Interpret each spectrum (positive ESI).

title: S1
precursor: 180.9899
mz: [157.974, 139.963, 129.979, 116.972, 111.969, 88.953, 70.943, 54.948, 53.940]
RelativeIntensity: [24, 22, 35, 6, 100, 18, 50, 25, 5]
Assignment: Likely inorganic or metal-containing ion. Retention time: 16.3 min.

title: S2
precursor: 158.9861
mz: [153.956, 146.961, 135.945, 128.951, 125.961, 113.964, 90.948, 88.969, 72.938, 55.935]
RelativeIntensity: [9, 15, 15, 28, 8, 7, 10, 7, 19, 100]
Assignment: Likely inorganic or metal-containing ion. Retention time: 16.3 min.

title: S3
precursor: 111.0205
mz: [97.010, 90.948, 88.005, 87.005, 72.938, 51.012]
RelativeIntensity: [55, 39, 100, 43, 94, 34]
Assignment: Best ion formula, uncertain: C2H8O3P+. A better scan would help confirm this. Much of the strong signal is not assigned to this ion. Retention time: 16.3 min.

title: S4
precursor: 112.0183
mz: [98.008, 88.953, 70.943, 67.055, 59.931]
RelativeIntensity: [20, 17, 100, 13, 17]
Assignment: Likely inorganic or metal-containing ion. Retention time: 16.3 min.

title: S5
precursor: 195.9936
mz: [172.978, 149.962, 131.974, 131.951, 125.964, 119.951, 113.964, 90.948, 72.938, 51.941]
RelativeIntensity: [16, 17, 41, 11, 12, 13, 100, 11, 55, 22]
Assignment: Likely inorganic or metal-containing ion. Retention time: 16.3 min.

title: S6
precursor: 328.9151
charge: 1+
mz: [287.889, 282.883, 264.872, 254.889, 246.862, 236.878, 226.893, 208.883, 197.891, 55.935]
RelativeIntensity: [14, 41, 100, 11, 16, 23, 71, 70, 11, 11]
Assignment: Likely inorganic or metal-containing ion. Retention time: 16.3 min.

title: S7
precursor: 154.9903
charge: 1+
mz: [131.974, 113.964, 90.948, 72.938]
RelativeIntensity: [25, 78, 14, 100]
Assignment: Likely inorganic or metal-containing ion. Retention time: 16.3 min.

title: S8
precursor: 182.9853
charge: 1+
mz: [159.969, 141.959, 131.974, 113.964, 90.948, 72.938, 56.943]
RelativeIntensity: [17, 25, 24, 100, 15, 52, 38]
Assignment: Likely inorganic or metal-containing ion. Retention time: 16.3 min.

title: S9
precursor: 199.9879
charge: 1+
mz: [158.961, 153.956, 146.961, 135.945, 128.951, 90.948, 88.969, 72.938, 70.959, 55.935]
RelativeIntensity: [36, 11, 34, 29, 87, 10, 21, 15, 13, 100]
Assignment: Likely inorganic or metal-containing ion. Retention time: 16.3 min.

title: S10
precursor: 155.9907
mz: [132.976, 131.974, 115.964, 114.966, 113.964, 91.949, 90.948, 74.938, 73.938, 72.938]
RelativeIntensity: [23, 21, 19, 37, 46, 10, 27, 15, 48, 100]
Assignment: Likely inorganic or metal-containing ion. Retention time: 16.3 min.

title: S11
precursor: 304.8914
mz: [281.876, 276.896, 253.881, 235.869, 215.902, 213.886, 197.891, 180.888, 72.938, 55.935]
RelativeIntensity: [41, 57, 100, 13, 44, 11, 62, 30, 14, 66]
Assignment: Likely inorganic or metal-containing ion. Retention time: 16.3 min.

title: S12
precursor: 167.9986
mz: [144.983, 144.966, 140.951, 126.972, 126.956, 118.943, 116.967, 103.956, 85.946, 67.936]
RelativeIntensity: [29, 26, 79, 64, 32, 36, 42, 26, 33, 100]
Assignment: Likely inorganic or metal-containing ion. Retention time: 16.3 min.

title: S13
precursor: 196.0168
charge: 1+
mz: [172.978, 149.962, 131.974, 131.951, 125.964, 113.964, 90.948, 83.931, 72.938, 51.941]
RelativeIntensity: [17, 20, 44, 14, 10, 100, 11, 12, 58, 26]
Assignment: Likely inorganic or metal-containing ion. Retention time: 16.3 min.

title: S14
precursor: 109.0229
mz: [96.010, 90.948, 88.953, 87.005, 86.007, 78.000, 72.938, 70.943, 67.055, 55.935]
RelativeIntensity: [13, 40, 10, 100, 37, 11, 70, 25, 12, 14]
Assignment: Unknown. Retention time: 16.3 min.

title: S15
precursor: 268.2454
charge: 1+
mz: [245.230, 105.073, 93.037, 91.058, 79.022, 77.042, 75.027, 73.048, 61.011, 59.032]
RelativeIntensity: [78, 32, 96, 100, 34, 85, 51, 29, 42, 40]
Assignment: Unknown. Retention time: 16.3 min.

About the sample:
Organism or sample type: Mus musculus
Instrument: Q Exactive
Preparation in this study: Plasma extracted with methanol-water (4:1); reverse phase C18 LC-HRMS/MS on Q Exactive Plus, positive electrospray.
Material: blood plasma
Method: C18 positive, Q Exactive Plus
Strain: C57Bl/6j
Extract: methanol-water (4:1)
Treatment: prebiotic
Health: healthy
Project: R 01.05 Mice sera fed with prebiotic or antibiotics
